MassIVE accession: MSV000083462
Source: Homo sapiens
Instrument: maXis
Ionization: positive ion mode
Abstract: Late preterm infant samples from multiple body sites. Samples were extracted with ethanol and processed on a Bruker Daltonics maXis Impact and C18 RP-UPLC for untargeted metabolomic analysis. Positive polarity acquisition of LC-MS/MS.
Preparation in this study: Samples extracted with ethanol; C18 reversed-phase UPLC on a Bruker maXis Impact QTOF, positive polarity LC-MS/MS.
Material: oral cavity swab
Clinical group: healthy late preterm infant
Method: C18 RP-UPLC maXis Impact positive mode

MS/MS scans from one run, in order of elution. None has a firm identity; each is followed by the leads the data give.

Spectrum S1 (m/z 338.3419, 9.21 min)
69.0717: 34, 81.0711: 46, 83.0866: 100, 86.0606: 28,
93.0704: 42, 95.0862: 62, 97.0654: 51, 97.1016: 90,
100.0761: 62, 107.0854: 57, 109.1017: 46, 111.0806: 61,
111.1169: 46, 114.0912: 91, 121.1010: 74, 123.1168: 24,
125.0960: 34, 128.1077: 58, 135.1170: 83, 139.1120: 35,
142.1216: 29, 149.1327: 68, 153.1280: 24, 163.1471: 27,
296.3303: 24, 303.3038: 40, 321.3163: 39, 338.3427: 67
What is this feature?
C22H44NO+; most likely C22H43NO as [M+H]+. No structure assigned. (p = 0.97).
Peak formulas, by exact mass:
  338.3427 C22H44NO+ precursor
  321.3163 C22H41O+ (loss of NH3)
  303.3038 C22H39+ (loss of H2O + NH3)
  296.3303 C20H42N+ (loss of C2H2O)
  163.1471 C12H19+ (loss of C10H25NO)
  153.1280 C10H17O+ (loss of C12H27N)
  149.1327 C11H17+ (loss of C11H27NO)
  142.1216 C8H16NO+ (loss of C14H28)
  139.1120 C9H15O+ (loss of C13H29N)
  135.1170 C10H15+
  128.1077 C7H14NO+
  125.0960 C8H13O+
  123.1168 C9H15+
  121.1010 C9H13+
  114.0912 C6H12NO+
  111.1169 C8H15+
  111.0806 C7H11O+
  109.1017 C8H13+
  107.0854 C8H11+
  100.0761 C5H10NO+
  97.1016 C7H13+
  97.0654 C6H9O+
  95.0862 C7H11+
  93.0704 C7H9+
  86.0606 C4H8NO+
  83.0866 C6H11+
  81.0711 C6H9+
  69.0717 C5H9+

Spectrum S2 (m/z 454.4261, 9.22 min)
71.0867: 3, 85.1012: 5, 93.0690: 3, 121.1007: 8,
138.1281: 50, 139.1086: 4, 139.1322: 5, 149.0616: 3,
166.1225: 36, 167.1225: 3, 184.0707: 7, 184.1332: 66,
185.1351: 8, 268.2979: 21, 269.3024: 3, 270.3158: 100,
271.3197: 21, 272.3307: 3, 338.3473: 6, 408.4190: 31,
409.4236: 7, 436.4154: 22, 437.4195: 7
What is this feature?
[M+H]+ of C28H55NO3; a weak lead is 10-(octadecylamino)-10-oxodecanoic acid, CCCCCCCCCCCCCCCCCCNC(=O)CCCCCCCCC(=O)O or something close to it. (p = 0.69).
Candidates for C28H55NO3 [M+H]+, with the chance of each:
  10-(octadecylamino)-10-oxodecanoic acid, CCCCCCCCCCCCCCCCCCNC(=O)CCCCCCCCC(=O)O (69%)
  not listed (31%)
Peak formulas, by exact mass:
  436.4154 C28H54NO2+ (loss of H2O)
  408.4190 C27H54NO+ (loss of CH2O2)
  270.3158 C18H40N+ (loss of C10H16O3)
  268.2979 C18H38N+ (loss of C10H18O3)
  184.1332 C10H18NO2+
  166.1225 C10H16NO+
  138.1281 C9H16N+
  121.1007 C9H13+
  85.1012 C6H13+

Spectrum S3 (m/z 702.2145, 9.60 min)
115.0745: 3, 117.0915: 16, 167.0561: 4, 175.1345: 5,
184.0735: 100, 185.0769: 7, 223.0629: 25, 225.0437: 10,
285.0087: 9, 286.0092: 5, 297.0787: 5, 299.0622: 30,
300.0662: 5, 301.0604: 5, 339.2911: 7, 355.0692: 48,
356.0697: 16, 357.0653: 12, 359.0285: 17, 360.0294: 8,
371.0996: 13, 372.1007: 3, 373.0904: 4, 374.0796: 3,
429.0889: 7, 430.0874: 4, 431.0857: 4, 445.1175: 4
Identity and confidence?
Likely siloxane background ion. (p = 0.95)

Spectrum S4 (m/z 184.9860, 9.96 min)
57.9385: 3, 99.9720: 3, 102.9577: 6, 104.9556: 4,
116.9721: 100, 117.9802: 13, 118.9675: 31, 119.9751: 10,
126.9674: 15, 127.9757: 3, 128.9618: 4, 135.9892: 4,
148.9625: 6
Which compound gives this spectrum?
Likely inorganic or metal-containing ion. (p = 0.80)

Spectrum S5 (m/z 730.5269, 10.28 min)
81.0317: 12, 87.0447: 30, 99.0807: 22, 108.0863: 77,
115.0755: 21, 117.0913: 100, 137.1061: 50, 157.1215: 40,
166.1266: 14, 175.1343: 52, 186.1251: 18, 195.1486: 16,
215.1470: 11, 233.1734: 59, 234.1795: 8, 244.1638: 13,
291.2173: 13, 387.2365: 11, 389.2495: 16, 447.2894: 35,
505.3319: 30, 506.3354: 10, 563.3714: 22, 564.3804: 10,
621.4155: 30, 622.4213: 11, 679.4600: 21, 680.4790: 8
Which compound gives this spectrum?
Small ions: 87.0447 C4H7O2+.

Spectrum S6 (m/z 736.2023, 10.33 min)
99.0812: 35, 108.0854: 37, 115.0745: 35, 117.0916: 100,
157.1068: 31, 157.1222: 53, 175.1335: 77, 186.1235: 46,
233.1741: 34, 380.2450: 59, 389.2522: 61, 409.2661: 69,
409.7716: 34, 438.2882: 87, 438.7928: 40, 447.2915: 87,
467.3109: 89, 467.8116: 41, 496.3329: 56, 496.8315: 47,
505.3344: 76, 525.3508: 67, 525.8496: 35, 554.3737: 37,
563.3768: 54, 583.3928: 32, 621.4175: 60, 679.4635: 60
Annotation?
Not annotated.

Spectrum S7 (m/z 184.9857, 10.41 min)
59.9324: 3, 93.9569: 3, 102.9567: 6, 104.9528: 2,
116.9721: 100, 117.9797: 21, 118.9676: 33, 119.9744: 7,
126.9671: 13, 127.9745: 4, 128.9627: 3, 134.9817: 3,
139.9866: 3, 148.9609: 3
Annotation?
Likely inorganic or metal-containing ion. (p = 0.80)

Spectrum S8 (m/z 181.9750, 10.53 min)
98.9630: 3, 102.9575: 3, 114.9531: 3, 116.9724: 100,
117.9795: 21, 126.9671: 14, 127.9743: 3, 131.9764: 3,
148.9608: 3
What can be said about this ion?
Likely inorganic or metal-containing ion. (p = 0.80)

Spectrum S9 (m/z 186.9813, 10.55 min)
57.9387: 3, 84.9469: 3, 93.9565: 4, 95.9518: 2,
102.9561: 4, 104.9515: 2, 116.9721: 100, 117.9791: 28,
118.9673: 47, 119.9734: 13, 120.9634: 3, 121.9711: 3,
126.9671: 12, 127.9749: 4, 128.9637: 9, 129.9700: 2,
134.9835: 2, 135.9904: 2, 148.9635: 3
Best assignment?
Likely inorganic or metal-containing ion. (p = 0.80)

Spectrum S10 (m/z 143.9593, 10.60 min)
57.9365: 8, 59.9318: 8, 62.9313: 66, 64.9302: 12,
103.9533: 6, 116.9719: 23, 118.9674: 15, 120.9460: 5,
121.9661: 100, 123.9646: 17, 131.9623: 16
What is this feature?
Likely inorganic or metal-containing ion. (p = 0.80)

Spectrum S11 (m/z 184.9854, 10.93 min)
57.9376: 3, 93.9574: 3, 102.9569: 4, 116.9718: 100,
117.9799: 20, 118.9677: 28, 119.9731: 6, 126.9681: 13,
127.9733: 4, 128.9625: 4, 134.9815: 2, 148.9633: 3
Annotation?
Likely inorganic or metal-containing ion. (p = 0.80)

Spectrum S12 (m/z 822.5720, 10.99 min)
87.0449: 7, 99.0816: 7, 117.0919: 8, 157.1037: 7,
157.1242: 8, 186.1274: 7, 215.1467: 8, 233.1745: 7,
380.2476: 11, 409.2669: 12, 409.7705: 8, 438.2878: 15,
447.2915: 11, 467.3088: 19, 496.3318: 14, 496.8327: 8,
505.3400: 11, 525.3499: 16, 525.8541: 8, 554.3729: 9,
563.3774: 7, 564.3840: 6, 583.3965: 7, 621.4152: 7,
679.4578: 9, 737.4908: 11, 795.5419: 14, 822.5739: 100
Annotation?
Small ions: 157.1242 C9H17O2+, 87.0449 C4H7O2+.

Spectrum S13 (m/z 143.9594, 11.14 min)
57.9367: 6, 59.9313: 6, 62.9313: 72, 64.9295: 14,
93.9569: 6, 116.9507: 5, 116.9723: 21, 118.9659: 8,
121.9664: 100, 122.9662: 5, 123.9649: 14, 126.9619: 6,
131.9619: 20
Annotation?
Likely inorganic or metal-containing ion. (p = 0.80)

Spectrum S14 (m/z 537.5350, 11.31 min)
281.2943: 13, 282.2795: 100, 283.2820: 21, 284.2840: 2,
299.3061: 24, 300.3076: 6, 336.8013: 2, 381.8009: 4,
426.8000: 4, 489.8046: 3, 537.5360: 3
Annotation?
[M+H]+ of C34H68N2O2; a weak lead is N-[2-(hexadecanoylamino)ethyl]hexadecanamide, CCCCCCCCCCCCCCCC(=O)NCCNC(=O)CCCCCCCCCCCCCCC or something close to it. Class: Fatty Acyls. This scan alone may not settle the call. (p = 0.53).
Candidates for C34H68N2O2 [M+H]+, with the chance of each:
  N-[2-(hexadecanoylamino)ethyl]hexadecanamide, CCCCCCCCCCCCCCCC(=O)NCCNC(=O)CCCCCCCCCCCCCCC (53%)
  not listed (47%)
Peak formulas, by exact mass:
  537.5360 C34H69N2O2+ precursor
  299.3061 C18H39N2O+
  282.2795 C18H36NO+
  281.2943 C18H37N2+

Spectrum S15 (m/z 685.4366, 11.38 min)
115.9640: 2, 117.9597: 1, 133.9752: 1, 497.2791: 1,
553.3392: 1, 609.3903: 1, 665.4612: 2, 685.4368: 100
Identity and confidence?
[M+Na]+ of C42H63O4P, probably Tris(2,4-di-tert-butylphenyl)phosphate, CC(C)(C)c1ccc(OP(=O)(Oc2ccc(C(C)(C)C)cc2C(C)(C)C)Oc2ccc(C(C)(C)C)cc2C(C)(C)C)c(C(C)(C)C)c1. This ion alone may not settle the call. (p = 0.73)

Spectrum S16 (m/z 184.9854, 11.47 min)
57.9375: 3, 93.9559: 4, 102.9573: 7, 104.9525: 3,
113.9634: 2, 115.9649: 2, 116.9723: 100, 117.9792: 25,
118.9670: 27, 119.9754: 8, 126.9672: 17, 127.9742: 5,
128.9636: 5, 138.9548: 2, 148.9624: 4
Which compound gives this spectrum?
Likely inorganic or metal-containing ion. (p = 0.80)

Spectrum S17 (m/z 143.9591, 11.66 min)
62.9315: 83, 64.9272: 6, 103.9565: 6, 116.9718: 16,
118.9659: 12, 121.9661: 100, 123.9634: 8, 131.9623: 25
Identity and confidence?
Likely inorganic or metal-containing ion. (p = 0.80)

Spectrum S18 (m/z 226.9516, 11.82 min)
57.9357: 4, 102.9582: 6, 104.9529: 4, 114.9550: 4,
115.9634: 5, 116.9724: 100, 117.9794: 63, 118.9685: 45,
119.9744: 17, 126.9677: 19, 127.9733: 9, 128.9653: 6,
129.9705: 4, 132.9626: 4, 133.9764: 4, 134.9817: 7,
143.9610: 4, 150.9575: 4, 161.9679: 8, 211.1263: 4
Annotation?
Likely inorganic or metal-containing ion. (p = 0.80)

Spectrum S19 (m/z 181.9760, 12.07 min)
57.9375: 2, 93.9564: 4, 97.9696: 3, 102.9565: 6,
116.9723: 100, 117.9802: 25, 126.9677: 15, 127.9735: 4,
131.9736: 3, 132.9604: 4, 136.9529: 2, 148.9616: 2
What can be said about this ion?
Likely inorganic or metal-containing ion. (p = 0.80)
